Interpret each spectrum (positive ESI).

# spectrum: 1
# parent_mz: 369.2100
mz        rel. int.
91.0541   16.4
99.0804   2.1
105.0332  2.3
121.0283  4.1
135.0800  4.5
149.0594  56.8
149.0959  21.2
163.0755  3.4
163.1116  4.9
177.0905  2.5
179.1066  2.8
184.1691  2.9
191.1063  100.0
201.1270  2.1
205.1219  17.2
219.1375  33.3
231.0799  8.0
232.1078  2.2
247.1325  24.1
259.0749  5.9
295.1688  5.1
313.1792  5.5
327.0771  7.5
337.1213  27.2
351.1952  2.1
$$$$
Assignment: Small ions: 149.0959 C10H13O+, 91.0541 C7H7+. RT = 847 s

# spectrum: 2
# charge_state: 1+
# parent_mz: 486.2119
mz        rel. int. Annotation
149.0230  16.1      C8H5O3+
199.0750  6.3       C13H11O2+
217.0857  16.7      C13H13O3+
235.0962  39.3      C13H15O4+
297.0390  2.1
303.1587  5.9       C18H23O4+
383.1123  6.7       C21H19O7+
401.1225  81.9      C21H21O8+
469.1854  100.0     C26H29O8+
486.2160  3.1       precursor
$$$$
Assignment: Ion C26H32NO8+, likely [M+NH4]+ of C26H28O8; structure open. Confidence 0.79. RT = 851 s.
Possible structures for C26H28O8 [M+NH4]+ (probability): 17% CC1(C)COC(=O)c2cccc(c2)C(=O)OCC(C)(C)COC(=O)c2cccc(c2)C(=O)OC1; 16% CC1(C)COC(=O)c2ccc(cc2)C(=O)OCC(C)(C)COC(=O)c2ccc(cc2)C(=O)OC1; 15% O=C1OCCCCCOC(=O)c2ccc(cc2)C(=O)OCCCCCOC(=O)c2ccc1cc2; 4% CC1(C)COC(=O)c2ccccc2C(=O)OCC(C)(C)COC(=O)c2ccccc2C(=O)OC1; 48% not listed

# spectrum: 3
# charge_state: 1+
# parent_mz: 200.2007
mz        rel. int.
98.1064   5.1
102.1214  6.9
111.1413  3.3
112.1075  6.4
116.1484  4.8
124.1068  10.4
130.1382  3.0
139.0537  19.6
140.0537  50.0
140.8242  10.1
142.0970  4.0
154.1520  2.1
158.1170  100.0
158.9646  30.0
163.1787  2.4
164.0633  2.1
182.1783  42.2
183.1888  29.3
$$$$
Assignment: Ion formula probably C12H26NO+. Much of the strong signal is not assigned to this ion. RT = 854 s

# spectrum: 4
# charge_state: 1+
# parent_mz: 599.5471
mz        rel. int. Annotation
140.0875  4.2
348.3335  6.1
460.4459  57.3
461.4860  8.8
486.5080  8.9
487.4606  100.0     C30H57N5+•
488.5441  9.2
523.3983  2.4
539.3586  2.7
541.4106  3.3
543.3365  2.2
555.3542  2.1
581.4094  8.7
582.4537  10.6
583.5331  4.8
$$$$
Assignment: Ion C35H67N8+, likely [M+H]+ of C35H66N8; structure open. This scan alone may not settle the call. Confidence 0.79. RT = 856 s.
Possible structures for C35H66N8 [M+H]+ (probability): 20% CC(C)(C)CC(C)(C)Nc1nc2nc(n1)N(C1CC(C)(C)NC(C)(C)C1)CCCCCCN2C1CC(C)(C)NC(C)(C)C1; 5% Cc1nc(NC2CCCCC2)nc(N(CCCCCCN(C)C2CC(C)(C)NC(C)(C)C2)C2CC(C)(C)NC(C)(C)C2)n1; 75% not listed

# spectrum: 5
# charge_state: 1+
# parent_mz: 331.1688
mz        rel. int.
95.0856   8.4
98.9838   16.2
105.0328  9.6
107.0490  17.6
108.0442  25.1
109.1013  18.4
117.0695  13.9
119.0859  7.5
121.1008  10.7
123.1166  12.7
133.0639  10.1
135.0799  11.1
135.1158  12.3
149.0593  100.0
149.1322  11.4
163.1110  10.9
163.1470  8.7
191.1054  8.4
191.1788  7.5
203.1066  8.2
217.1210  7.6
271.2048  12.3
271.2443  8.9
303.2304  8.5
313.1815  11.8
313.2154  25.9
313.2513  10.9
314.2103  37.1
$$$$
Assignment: Small ions: 149.1322 C11H17+, 123.1166 C9H15+, 121.1008 C9H13+, 119.0859 C9H11+, 117.0695 C9H9+, 109.1013 C8H13+, 108.0442 C6H6NO+, 107.0490 C7H7O+, 95.0856 C7H11+. RT = 861 s

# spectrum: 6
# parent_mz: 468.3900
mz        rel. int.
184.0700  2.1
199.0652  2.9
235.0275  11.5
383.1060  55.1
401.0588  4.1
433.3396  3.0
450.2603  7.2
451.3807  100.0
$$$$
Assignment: The ion is C24H54NO7+. This scan alone may not settle the call. Much of the strong signal is not assigned to this ion. RT = 864 s

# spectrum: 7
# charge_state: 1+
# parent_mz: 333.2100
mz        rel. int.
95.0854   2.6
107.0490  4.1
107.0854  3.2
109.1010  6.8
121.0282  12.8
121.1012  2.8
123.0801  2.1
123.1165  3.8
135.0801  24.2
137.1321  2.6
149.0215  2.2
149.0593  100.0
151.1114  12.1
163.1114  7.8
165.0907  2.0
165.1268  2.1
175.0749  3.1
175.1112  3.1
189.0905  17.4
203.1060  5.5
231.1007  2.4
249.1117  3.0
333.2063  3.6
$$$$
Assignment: Small ions: 109.1010 C8H13+. RT = 865 s

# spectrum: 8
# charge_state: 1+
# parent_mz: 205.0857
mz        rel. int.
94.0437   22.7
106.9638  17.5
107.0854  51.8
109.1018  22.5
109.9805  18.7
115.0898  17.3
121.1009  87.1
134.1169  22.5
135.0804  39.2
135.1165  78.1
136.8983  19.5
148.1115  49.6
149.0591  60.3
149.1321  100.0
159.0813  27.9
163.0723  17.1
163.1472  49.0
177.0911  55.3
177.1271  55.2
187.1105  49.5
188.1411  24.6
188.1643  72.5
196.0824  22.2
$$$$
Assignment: Ion formula probably C12H13O3+. RT = 868 s

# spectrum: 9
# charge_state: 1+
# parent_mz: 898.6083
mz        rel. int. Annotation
103.9776  2.3
106.8858  2.6
114.8710  2.4
117.0913  2.9
121.0646  17.9      C8H9O+
131.0698  11.2      C6H11O3+
133.0857  100.0     C6H13O3+
135.0809  3.7
139.0915  2.3
147.0801  15.3      C10H11O+
149.0956  7.7       C10H13O+
163.1119  5.6       C11H15O+
165.0915  11.2      C10H13O2+
175.0956  6.5       C8H15O4+
177.1120  18.2      C8H17O4+
191.1065  4.1       C12H15O2+
193.1238  4.4
209.1177  5.1       C12H17O3+
247.2052  64.4      C17H27O+
261.2231  2.7
273.2217  8.0       C19H29O+
282.0598  2.5
289.2529  5.5       C20H33O+
291.2315  63.9      C19H31O2+
376.2555  2.9
493.7226  2.2
638.3856  2.8
758.8764  2.3
$$$$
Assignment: [M+NH4]+ of C45H84O16; a weak lead is CCCCCCCCCc1ccc(OCCOCCOCCOCCOCCOCCOCCOCCOCCOCCOCCOCCOCCOCCOCCO)cc1 or something close to it. Confidence 0.52. RT = 870 s.
Possible structures for C45H84O16 [M+NH4]+ (probability): 13% CCCCCCCCCc1ccc(OCCOCCOCCOCCOCCOCCOCCOCCOCCOCCOCCOCCOCCOCCOCCO)cc1; 4% CCCCCC(C)(CC)c1ccc(OCCOCCOCCOCCOCCOCCOCCOCCOCCOCCOCCOCCOCCOCCOCCO)cc1; 83% not listed

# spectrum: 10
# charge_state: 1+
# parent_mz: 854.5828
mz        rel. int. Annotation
117.0907  3.9
121.0647  13.2      C8H9O+
131.0704  10.6      C6H11O3+
133.0856  100.0     C6H13O3+
135.0799  4.8       C9H11O+
147.0801  15.2      C10H11O+
149.0954  6.5       C10H13O+
163.1122  2.3
165.0910  11.0      C10H13O2+
175.0961  6.7       C8H15O4+
177.1120  21.2      C8H17O4+
191.1059  5.4       C12H15O2+
193.1219  4.9       C12H17O2+
209.1156  4.2
211.1321  2.3
247.2051  62.3      C17H27O+
259.8925  2.1
273.2209  8.6       C19H29O+
289.2520  4.2       C20H33O+
291.2313  73.8      C19H31O2+
332.8304  2.0
337.4054  2.3
371.1585  3.3
435.1846  2.1
438.3284  2.0
481.6716  2.1
625.8506  2.3
717.0115  2.3
$$$$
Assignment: [M+NH4]+ of C43H80O15; a weak lead is CCCCCCCCCc1ccc(OCCOCCOCCOCCOCCOCCOCCOCCOCCOCCOCCOCCOCCOCCO)cc1 or something close to it. Confidence 0.52. RT = 872 s.
Possible structures for C43H80O15 [M+NH4]+ (probability): 12% CCCCCCCCCc1ccc(OCCOCCOCCOCCOCCOCCOCCOCCOCCOCCOCCOCCOCCOCCO)cc1; 4% CCC(C)CCC(CC)c1ccc(OCCOCCOCCOCCOCCOCCOCCOCCOCCOCCOCCOCCOCCOCCO)cc1; 3% CCCCCCC(C)(C)c1ccc(OCCOCCOCCOCCOCCOCCOCCOCCOCCOCCOCCOCCOCCOCCO)cc1; 81% not listed

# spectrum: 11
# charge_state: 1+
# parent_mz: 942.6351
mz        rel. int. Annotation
92.9925   5.7
111.8468  6.7
119.0853  9.0       C9H11+
121.0645  41.7      C8H9O+
131.0705  10.9      C6H11O3+
133.0854  86.5      C6H13O3+
135.0804  9.7       C9H11O+
143.9302  5.6
147.0799  34.4      C10H11O+
149.0957  18.7      C10H13O+
151.9945  5.8
163.1114  10.5      C11H15O+
165.0901  8.2       C10H13O2+
177.1127  10.4      C8H17O4+
247.2050  100.0     C17H27O+
277.8132  6.7
291.2315  50.5      C19H31O2+
293.9977  5.5
307.0164  6.0
376.2457  5.8
401.8195  5.4
436.8490  5.6
490.8813  6.5
730.9302  6.3
842.1136  6.3
859.2599  5.9
924.0652  5.3
$$$$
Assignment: [M+NH4]+ of C47H88O17; a weak lead is CCCCCCCCCc1ccc(OCCOCCOCCOCCOCCOCCOCCOCCOCCOCCOCCOCCOCCOCCOCCOCCO)cc1 or something close to it. Confidence 0.50. RT = 873 s.
Possible structures for C47H88O17 [M+NH4]+ (probability): 19% CCCCCCCCCc1ccc(OCCOCCOCCOCCOCCOCCOCCOCCOCCOCCOCCOCCOCCOCCOCCOCCO)cc1; 5% CCCCCC(C)(CC)c1ccc(OCCOCCOCCOCCOCCOCCOCCOCCOCCOCCOCCOCCOCCOCCOCCOCCO)cc1; 4% CCCCCCC(C)(C)c1ccc(OCCOCCOCCOCCOCCOCCOCCOCCOCCOCCOCCOCCOCCOCCOCCOCCO)cc1; 3% CCCC(C)(CC(C)C)c1ccc(OCCOCCOCCOCCOCCOCCOCCOCCOCCOCCOCCOCCOCCOCCOCCOCCO)cc1; 69% not listed

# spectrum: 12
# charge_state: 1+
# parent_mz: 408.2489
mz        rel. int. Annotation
306.1605  21.8      C19H20N3O+
307.1266  2.1
372.2323  11.4
390.2388  100.0     C21H32N3O4+
391.2571  3.0
$$$$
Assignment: Ion formula probably C21H34N3O5+. This scan alone may not settle the call. Confidence 0.81. RT = 878 s

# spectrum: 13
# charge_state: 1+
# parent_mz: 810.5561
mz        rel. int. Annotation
117.0905  3.3
121.0647  12.3      C8H9O+
131.0700  12.2      C6H11O3+
133.0856  100.0     C6H13O3+
135.0804  3.0
147.0801  14.9      C10H11O+
149.0956  6.6       C10H13O+
163.1116  5.7       C11H15O+
165.0905  13.1      C10H13O2+
167.1064  2.7
173.0964  2.9
175.0958  6.5       C8H15O4+
177.1117  18.3      C8H17O4+
191.1068  5.0       C12H15O2+
193.1219  5.4       C12H17O2+
207.9970  6.6
209.1172  4.2       C12H17O3+
211.1329  2.5
221.1392  2.6
245.1921  2.1
247.2051  63.7      C17H27O+
273.2213  6.7       C19H29O+
277.8059  2.3
289.2522  4.9       C20H33O+
291.2311  70.8      C19H31O2+
$$$$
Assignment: [M+NH4]+ of C41H76O14; a weak lead is CCCCCCCCCc1ccc(OCCOCCOCCOCCOCCOCCOCCOCCOCCOCCOCCOCCOCCO)cc1 or something close to it. Confidence 0.53. RT = 878 s.
Possible structures for C41H76O14 [M+NH4]+ (probability): 22% CCCCCCCCCc1ccc(OCCOCCOCCOCCOCCOCCOCCOCCOCCOCCOCCOCCOCCO)cc1; 6% CCC(C)CCC(CC)c1ccc(OCCOCCOCCOCCOCCOCCOCCOCCOCCOCCOCCOCCOCCO)cc1; 5% CCCCCCC(C)(C)c1ccc(OCCOCCOCCOCCOCCOCCOCCOCCOCCOCCOCCOCCOCCO)cc1; 4% CCCCCC(C)(CC)c1ccc(OCCOCCOCCOCCOCCOCCOCCOCCOCCOCCOCCOCCOCCO)cc1; 63% not listed

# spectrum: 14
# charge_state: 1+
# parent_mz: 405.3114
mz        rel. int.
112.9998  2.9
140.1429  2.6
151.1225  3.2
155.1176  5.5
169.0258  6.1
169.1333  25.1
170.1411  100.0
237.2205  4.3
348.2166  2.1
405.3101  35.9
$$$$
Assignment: Ranked ion formulas (unconfirmed): C24H41N2O3+ 0.66. The first would be C24H40N2O3 as [M+H]+. Under C24H41N2O3+: fragment formulas: 237.2205 C16H29O+, 169.1333 C9H17N2O+, 155.1176 C8H15N2O+. RT = 879 s

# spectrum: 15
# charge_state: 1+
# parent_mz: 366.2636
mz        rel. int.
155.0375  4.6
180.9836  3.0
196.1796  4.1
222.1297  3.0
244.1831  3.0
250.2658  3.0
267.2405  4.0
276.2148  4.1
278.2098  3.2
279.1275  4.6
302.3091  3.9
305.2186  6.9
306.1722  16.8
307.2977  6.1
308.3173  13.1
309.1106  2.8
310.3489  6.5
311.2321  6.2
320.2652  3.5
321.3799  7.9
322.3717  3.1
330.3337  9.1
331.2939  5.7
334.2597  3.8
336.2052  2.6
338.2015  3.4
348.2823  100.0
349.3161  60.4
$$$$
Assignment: Ion formula probably C21H36NO4+. This scan alone may not settle the call. Much of the strong signal is not assigned to this ion. RT = 882 s

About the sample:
Organism or sample type: Homo sapiens
MS platform: LTQ Orbitrap Velos
Treatment: icMERS-CoV infection
Extract: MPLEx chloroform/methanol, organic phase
Method: lipidomics, positive mode, LTQ Orbitrap Velos, HSS T3 column
Material: primary human airway epithelial cells
Time: 0 h
Dataset: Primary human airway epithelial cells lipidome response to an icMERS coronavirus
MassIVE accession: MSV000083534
